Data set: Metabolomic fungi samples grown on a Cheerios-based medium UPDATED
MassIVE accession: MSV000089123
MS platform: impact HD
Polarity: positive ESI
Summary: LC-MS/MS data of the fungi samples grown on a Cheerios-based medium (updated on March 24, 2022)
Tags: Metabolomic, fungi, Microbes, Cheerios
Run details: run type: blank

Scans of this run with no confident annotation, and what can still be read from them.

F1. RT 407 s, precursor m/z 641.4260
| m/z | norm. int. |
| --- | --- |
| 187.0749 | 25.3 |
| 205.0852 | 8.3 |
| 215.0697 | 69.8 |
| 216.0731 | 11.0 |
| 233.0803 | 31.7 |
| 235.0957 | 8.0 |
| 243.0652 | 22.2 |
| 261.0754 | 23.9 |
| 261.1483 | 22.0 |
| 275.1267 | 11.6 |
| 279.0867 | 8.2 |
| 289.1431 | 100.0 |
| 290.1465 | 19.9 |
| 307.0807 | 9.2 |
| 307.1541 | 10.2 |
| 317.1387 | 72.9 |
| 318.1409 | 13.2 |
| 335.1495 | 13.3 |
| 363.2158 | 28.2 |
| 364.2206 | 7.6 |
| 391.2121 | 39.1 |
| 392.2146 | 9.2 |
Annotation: Tentative composition C35H61O10+. Another ion of the same compound would help confirm this. (p = 0.72).
Peaks: 187.0749 C12H11O2+; 205.0852 C12H13O3+; 215.0697 C13H11O3+; 233.0803 C13H13O4+; 235.0957 C13H15O4+; 243.0652 C14H11O4+; 261.0754 C14H13O5+; 261.1483 C16H21O3+; 275.1267 C16H19O4+; 279.0867 C14H15O6+; 289.1431 C17H21O4+; 307.0807 C15H15O7+; 307.1541 C17H23O5+; 317.1387 C18H21O5+; 335.1495 C18H23O6+; 363.2158 C21H31O5+

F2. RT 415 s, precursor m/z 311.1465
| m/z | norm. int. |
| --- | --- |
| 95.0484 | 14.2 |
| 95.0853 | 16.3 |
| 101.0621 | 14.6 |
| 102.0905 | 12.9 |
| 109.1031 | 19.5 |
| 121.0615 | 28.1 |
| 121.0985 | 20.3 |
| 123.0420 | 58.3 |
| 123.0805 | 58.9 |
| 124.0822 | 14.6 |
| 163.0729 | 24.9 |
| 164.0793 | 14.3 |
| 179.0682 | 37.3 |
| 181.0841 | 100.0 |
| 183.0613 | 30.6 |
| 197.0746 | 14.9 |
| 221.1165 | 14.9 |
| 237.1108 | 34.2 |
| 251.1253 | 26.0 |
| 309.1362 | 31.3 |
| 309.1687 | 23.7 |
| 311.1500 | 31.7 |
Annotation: Tentative composition C14H24NaO6+. (p = 0.53).
Peaks: 95.0484 C6H7O+; 95.0853 C7H11+; 121.0615 C6H10NaO+; 163.0729 C8H12NaO2+; 179.0682 C8H12NaO3+; 183.0613 C7H12NaO4+; 221.1165 C13H17O3+ (CH7NaO3 lost); 251.1253 C12H20NaO4+ (C2H4O2 lost)

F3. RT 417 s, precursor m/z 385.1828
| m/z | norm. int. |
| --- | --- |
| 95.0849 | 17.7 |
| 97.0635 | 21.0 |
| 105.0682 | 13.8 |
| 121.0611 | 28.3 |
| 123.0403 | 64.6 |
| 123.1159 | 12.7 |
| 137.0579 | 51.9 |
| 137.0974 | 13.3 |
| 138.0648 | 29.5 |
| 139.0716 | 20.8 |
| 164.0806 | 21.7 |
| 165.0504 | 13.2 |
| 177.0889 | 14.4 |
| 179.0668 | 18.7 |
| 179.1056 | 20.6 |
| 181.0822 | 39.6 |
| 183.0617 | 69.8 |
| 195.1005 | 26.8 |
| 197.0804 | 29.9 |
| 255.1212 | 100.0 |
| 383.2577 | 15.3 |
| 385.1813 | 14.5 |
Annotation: Low-mass fragments fit 95.0849 C7H11+. Tentative formulas, best first: C17H30NaO8+ (score 0.17, explains 90%).

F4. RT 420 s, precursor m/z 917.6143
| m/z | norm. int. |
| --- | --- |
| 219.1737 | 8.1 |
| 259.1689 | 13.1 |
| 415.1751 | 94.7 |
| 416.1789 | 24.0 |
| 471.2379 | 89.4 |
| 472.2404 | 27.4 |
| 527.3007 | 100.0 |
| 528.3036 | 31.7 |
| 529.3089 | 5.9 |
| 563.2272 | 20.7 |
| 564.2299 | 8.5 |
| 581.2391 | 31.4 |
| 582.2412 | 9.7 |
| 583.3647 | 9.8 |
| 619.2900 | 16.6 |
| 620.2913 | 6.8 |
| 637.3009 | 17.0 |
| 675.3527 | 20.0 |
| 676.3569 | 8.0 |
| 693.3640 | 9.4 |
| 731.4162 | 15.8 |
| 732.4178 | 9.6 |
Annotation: [M+H]+ of C56H84O10; best candidate, uncertain: CC(C)(C)c1cc(CCC(=O)OCC(CO)(COC(=O)CCc2cc(C(C)(C)C)c(O)c(C(C)(C)C)c2)COC(=O)CCc2cc(C(C)(C)C)c(O)c(C(C)(C)C)c2)cc(C(C)(C)C)c1O. A better scan would help confirm this. (p = 0.68).
Peaks: 219.1737 C15H23O+; 259.1689 C17H23O2+; 415.1751 C23H27O7+; 471.2379 C27H35O7+; 527.3007 C31H43O7+; 563.2272 C32H35O9+; 581.2391 C32H37O10+; 583.3647 C35H51O7+; 619.2900 C36H43O9+; 637.3009 C36H45O10+; 675.3527 C40H51O9+; 693.3640 C40H53O10+; 731.4162 C44H59O9+
Candidates for C56H84O10 [M+H]+, with the chance of each: CC(C)(C)c1cc(CCC(=O)OCC(CO)(COC(=O)CCc2cc(C(C)(C)C)c(O)c(C(C)(C)C)c2)COC(=O)CCc2cc(C(C)(C)C)c(O)c(C(C)(C)C)c2)cc(C(C)(C)C)c1O 0.68; not listed 0.32

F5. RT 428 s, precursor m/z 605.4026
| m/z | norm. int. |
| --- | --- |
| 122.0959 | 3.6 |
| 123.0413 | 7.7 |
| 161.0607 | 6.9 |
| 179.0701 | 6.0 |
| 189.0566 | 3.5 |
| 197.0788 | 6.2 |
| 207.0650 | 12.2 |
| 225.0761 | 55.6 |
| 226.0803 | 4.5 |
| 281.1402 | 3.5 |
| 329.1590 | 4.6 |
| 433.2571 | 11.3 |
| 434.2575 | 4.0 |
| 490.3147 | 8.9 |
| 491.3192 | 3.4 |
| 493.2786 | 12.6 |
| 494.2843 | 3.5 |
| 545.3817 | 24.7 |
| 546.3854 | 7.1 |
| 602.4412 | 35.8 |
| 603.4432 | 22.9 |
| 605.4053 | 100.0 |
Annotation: Tentative composition C33H58NaO8+. (p = 0.58).
Peaks: 179.0701 C10H11O3+; 207.0650 C11H11O4+; 225.0761 C11H13O5+; 329.1590 C16H25O7+; 433.2571 C23H38NaO6+; 493.2786 C25H42NaO8+; 605.4053 precursor

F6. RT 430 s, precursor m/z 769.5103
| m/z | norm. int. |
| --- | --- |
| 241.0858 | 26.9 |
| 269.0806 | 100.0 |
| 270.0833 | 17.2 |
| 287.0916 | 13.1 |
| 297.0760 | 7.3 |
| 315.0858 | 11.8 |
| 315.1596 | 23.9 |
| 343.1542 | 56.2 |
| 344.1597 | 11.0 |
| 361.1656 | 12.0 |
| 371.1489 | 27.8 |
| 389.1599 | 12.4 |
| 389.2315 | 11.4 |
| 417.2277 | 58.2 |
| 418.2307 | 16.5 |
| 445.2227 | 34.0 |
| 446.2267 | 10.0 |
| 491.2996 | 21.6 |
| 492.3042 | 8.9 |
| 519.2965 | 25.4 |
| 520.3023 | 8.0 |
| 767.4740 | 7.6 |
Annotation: Tentative composition C42H73O12+. Another ion of the same compound would help confirm this. (p = 0.63).
Peaks: 241.0858 C15H13O3+; 269.0806 C16H13O4+; 287.0916 C16H15O5+; 297.0760 C17H13O5+; 315.0858 C17H15O6+; 315.1596 C19H23O4+; 343.1542 C20H23O5+; 361.1656 C20H25O6+; 371.1489 C21H23O6+; 389.1599 C21H25O7+; 389.2315 C23H33O5+; 417.2277 C24H33O6+; 491.2996 C28H43O7+

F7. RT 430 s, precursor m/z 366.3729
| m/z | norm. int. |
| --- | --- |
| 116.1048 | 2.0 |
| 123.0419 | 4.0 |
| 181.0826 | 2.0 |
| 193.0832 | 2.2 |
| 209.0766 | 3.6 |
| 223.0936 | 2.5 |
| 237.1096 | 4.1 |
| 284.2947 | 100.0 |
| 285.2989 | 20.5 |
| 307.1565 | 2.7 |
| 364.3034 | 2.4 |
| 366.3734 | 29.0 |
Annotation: [M+H]+ of C24H47NO; a weak lead is N-cyclohexyloctadecanamide, CCCCCCCCCCCCCCCCCC(=O)NC1CCCCC1 or something close to it. A better scan would help confirm this. (p = 0.68).
Peaks: 284.2947 C18H38NO+ (C6H10 lost); 366.3734 precursor
Candidates for C24H47NO [M+H]+, with the chance of each: N-cyclohexyloctadecanamide, CCCCCCCCCCCCCCCCCC(=O)NC1CCCCC1 0.68; not listed 0.32

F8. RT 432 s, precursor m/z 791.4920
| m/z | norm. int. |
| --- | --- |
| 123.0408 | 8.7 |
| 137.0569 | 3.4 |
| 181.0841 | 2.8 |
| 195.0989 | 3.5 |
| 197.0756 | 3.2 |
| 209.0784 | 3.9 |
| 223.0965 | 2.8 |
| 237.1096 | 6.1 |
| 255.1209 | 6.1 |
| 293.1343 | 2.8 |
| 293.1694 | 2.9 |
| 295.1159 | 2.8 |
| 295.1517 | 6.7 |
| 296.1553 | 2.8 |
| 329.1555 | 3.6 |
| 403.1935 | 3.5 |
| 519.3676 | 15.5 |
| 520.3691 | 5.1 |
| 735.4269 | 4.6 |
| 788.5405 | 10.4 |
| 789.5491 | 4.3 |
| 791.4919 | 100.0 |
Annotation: Tentative composition C42H72NaO12+. A better scan would help confirm this. (p = 0.75).
Peaks: 223.0965 C12H15O4+; 293.1343 C14H22NaO5+; 293.1694 C15H26NaO4+; 329.1555 C14H26NaO7+; 735.4269 C38H64NaO12+ (C4H8 lost)

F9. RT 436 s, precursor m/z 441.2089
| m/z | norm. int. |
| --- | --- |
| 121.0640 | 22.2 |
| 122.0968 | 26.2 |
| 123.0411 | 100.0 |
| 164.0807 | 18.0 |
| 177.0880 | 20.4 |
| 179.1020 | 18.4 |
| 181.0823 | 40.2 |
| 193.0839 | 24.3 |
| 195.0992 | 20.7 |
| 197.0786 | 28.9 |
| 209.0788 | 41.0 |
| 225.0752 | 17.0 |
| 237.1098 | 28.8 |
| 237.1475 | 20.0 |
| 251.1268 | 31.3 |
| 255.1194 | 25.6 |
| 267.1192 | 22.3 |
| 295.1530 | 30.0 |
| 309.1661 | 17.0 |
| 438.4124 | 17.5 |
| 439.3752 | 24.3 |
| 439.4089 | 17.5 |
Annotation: C20H34NaO9+; most likely C20H34O9 as [M+Na]+. No structure assigned. A better scan would help confirm this. (p = 0.78).
Peaks: 121.0640 C8H9O+; 177.0880 C9H14NaO2+; 225.0752 C11H13O5+; 237.1475 C14H21O3+; 267.1192 C12H20NaO5+; 309.1661 C15H26NaO5+

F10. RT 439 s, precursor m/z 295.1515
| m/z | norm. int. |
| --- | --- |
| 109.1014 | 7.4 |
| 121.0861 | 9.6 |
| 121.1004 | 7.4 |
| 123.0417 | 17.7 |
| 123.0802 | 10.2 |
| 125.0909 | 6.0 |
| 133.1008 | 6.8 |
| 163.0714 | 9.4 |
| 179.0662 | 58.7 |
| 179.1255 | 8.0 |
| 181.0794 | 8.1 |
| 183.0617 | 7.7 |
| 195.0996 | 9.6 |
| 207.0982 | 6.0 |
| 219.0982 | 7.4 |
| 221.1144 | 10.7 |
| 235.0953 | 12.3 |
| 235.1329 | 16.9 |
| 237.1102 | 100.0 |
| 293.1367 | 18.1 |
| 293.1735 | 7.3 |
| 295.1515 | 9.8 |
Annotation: Low-mass fragments fit 133.1008 C10H13+, 121.1004 C9H13+, 121.0861 C5H13O3+, 109.1014 C8H13+.

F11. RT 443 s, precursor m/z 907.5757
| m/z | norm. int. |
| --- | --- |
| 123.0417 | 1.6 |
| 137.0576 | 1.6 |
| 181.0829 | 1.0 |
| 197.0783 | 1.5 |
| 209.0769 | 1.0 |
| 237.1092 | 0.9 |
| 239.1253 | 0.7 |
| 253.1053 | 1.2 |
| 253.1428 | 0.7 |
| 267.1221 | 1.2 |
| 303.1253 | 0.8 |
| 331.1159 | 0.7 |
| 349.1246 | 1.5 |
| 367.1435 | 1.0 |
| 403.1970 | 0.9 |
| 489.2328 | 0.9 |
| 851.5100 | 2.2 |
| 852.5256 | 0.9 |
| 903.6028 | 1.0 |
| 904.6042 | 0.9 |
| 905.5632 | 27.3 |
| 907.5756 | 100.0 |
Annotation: Tentative composition C48H84NaO14+. A better scan would help confirm this.

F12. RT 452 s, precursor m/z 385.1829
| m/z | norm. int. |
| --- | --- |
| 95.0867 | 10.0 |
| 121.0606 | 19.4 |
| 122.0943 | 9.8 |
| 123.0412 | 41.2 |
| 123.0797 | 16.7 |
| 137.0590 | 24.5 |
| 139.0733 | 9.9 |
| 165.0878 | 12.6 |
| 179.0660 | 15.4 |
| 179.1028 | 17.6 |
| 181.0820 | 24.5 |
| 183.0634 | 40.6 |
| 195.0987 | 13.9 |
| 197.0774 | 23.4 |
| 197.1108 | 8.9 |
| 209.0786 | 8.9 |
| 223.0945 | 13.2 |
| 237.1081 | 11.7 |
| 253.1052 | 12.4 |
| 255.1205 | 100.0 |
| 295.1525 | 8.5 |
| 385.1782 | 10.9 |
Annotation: Tentative composition C17H30NaO8+. (p = 0.60).
Peaks: 139.0733 C6H12NaO2+; 165.0878 C8H14NaO2+; 179.1028 C9H16NaO2+; 223.0945 C10H16NaO4+; 253.1052 C11H18NaO5+

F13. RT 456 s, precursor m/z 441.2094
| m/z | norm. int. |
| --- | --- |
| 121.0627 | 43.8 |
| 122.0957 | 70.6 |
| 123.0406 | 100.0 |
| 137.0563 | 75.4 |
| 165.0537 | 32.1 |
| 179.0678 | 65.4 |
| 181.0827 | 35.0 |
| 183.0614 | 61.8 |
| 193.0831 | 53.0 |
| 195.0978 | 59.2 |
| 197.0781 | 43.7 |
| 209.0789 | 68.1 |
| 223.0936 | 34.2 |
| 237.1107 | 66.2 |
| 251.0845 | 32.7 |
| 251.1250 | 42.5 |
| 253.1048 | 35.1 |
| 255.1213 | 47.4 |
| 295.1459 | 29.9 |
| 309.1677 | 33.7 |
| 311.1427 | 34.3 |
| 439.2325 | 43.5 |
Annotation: C20H34NaO9+; most likely C20H34O9 as [M+Na]+. No structure assigned. A better scan would help confirm this. (p = 0.79).
Peaks: 121.0627 C6H10NaO+; 165.0537 C9H9O3+; 179.0678 C8H12NaO3+; 183.0614 C7H12NaO4+; 223.0936 C10H16NaO4+; 251.1250 C12H20NaO4+; 309.1677 C15H26NaO5+

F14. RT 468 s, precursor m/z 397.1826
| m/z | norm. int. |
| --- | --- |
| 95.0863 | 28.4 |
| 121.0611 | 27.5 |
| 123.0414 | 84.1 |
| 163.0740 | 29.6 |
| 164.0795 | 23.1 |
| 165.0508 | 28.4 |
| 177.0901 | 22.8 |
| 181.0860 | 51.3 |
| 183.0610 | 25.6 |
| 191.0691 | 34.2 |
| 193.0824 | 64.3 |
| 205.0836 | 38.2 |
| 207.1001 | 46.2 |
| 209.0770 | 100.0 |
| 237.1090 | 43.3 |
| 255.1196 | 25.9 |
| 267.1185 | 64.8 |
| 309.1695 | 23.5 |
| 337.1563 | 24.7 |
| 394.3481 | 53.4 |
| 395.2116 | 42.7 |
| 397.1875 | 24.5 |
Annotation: C18H30NaO8+; most likely C18H30O8 as [M+Na]+. No structure assigned. A better scan would help confirm this. (p = 0.84).
Peaks: 95.0863 C7H11+; 121.0611 C6H10NaO+; 163.0740 C10H11O2+; 165.0508 C7H10NaO3+; 177.0901 C11H13O2+; 183.0610 C7H12NaO4+; 191.0691 C11H11O3+; 205.0836 C10H14NaO3+; 267.1185 C12H20NaO5+; 309.1695 C17H25O5+ (CH5NaO3 lost)

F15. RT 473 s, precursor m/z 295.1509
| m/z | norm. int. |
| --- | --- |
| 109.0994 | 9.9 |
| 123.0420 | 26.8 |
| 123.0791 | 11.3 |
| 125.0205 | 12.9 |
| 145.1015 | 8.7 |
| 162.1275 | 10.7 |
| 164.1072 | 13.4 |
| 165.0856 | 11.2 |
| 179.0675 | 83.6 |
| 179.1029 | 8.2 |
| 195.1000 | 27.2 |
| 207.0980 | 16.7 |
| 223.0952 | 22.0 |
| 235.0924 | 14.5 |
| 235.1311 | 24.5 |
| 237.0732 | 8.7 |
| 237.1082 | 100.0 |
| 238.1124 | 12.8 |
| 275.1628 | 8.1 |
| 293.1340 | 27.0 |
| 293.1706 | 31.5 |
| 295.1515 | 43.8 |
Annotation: Tentative composition C14H24NaO5+. (p = 0.80).
Peaks: 125.0205 C4H6NaO3+; 145.1015 C11H13+; 179.0675 C8H12NaO3+; 179.1029 C9H16NaO2+; 207.0980 C10H16NaO3+ (C4H8O2 lost); 235.0924 C11H16NaO4+ (C3H8O lost); 235.1311 C12H20NaO3+ (C2H4O2 lost); 237.0732 C10H14NaO5+ (C4H10 lost); 295.1515 precursor
Candidates for C14H24O5 [M+Na]+, with the chance of each: 1,2-bis[(4S)-2,2-dimethyl-1,3-dioxolan-4-yl]but-3-en-2-ol, C=CC(O)(CC1COC(C)(C)O1)C1COC(C)(C)O1 0.15; not listed 0.85

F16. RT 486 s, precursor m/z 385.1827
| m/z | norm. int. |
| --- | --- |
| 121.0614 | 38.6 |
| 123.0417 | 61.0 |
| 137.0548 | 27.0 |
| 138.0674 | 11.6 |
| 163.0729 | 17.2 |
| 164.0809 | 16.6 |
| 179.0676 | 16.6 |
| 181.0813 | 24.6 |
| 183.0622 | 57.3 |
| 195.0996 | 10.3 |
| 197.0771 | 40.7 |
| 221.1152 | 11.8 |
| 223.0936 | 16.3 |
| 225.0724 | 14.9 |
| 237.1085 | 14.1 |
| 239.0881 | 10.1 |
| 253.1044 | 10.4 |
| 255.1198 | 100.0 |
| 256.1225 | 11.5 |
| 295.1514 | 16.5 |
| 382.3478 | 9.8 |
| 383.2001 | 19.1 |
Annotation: Tentative composition C17H30NaO8+. (p = 0.60).
Peaks: 121.0614 C6H10NaO+; 138.0674 C8H10O2+•; 163.0729 C8H12NaO2+; 179.0676 C8H12NaO3+; 183.0622 C7H12NaO4+; 221.1152 C11H18NaO3+; 223.0936 C10H16NaO4+; 225.0724 C9H14NaO5+; 239.0881 C10H16NaO5+; 253.1044 C11H18NaO5+

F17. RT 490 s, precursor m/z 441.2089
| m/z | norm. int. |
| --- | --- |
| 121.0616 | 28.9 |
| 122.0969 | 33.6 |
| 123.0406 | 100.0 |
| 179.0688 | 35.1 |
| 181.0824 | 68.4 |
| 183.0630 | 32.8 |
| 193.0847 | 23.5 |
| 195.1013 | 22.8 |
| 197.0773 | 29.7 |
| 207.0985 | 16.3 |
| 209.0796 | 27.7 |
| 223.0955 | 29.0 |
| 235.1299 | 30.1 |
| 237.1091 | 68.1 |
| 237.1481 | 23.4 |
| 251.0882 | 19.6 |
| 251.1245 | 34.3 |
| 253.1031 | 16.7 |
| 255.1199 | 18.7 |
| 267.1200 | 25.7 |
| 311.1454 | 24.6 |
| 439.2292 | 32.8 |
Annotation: C20H34NaO9+; most likely C20H34O9 as [M+Na]+. No structure assigned. A better scan would help confirm this. (p = 0.79).
Peaks: 121.0616 C6H10NaO+; 183.0630 C7H12NaO4+; 207.0985 C10H16NaO3+; 223.0955 C12H15O4+; 235.1299 C12H20NaO3+; 237.1481 C14H21O3+; 251.0882 C11H16NaO5+; 251.1245 C12H20NaO4+; 253.1031 C11H18NaO5+; 267.1200 C12H20NaO5+; 311.1454 C14H24NaO6+

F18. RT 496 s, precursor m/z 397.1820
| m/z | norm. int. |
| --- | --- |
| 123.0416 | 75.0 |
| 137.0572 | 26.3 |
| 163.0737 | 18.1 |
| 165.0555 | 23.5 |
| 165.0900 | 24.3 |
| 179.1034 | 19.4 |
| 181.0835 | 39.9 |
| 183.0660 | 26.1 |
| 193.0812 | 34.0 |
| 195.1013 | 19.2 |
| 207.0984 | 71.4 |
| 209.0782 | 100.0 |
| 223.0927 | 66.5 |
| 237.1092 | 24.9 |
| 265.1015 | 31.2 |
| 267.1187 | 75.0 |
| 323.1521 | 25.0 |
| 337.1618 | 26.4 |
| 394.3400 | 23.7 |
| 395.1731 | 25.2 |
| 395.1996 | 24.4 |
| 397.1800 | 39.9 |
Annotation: C18H30NaO8+; most likely C18H30O8 as [M+Na]+. No structure assigned. A better scan would help confirm this. (p = 0.83).
Peaks: 163.0737 C8H12NaO2+; 165.0555 C9H9O3+; 165.0900 C10H13O2+; 179.1034 C9H16NaO2+; 183.0660 C9H11O4+; 207.0984 C10H16NaO3+; 223.0927 C10H16NaO4+; 267.1187 C12H20NaO5+; 337.1618 C16H26NaO6+ (C2H4O2 lost)

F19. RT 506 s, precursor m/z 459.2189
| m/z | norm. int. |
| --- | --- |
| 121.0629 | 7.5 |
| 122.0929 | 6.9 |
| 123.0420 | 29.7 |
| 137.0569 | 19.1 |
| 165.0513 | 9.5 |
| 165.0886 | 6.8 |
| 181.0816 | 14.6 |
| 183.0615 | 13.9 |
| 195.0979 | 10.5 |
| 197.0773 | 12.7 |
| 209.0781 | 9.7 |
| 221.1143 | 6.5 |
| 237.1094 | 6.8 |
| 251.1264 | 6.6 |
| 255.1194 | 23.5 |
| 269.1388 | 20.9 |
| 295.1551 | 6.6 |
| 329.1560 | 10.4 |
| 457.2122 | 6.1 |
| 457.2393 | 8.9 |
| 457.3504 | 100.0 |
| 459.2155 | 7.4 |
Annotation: Likely magnesium adduct ion: MgC16H38N3O8Cl+. (p = 0.85)

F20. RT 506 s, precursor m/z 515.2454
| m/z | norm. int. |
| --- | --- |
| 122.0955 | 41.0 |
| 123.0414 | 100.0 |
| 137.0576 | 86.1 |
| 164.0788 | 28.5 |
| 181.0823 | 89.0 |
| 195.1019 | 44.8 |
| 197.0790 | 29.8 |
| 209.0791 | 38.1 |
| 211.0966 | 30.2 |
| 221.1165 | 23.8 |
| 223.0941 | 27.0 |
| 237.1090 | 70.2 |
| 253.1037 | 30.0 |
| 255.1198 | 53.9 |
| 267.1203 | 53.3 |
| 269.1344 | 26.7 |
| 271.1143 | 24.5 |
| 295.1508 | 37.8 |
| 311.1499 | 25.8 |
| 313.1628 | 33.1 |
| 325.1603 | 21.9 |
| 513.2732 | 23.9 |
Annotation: Tentative composition C23H40NaO11+. A better scan would help confirm this. (p = 0.71).
Peaks: 211.0966 C11H15O4+; 221.1165 C13H17O3+; 223.0941 C10H16NaO4+; 253.1037 C11H18NaO5+; 269.1344 C12H22NaO5+; 271.1143 C11H20NaO6+; 295.1508 C14H24NaO5+; 311.1499 C16H23O6+; 325.1603 C15H26NaO6+

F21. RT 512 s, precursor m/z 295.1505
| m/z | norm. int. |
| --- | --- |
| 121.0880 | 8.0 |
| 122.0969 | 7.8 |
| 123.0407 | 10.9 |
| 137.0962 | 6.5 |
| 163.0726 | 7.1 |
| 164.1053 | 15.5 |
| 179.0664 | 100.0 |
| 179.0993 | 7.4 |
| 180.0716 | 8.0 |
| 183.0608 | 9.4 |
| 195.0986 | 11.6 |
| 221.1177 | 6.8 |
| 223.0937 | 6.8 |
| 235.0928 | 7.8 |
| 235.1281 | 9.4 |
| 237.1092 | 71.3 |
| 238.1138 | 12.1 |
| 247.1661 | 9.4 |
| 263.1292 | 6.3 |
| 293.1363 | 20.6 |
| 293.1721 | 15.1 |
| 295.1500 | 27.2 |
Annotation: Tentative composition C14H24NaO5+. (p = 0.80).
Peaks: 137.0962 C9H13O+; 163.0726 C8H12NaO2+; 179.0664 C8H12NaO3+; 221.1177 C13H17O3+ (CH7NaO2 lost); 223.0937 C10H16NaO4+ (C4H8O lost); 235.0928 C11H16NaO4+ (C3H8O lost); 235.1281 C12H20NaO3+ (C2H4O2 lost); 295.1500 precursor
Candidates for C14H24O5 [M+Na]+, with the chance of each: 1,2-bis[(4S)-2,2-dimethyl-1,3-dioxolan-4-yl]but-3-en-2-ol, C=CC(O)(CC1COC(C)(C)O1)C1COC(C)(C)O1 0.16; not listed 0.84

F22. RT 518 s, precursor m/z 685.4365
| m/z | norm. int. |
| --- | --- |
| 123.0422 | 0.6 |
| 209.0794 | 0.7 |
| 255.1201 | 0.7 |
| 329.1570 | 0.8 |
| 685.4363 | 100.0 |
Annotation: Composition C42H63NaO4P+; not identified further. Another ion of the same compound would help confirm this.
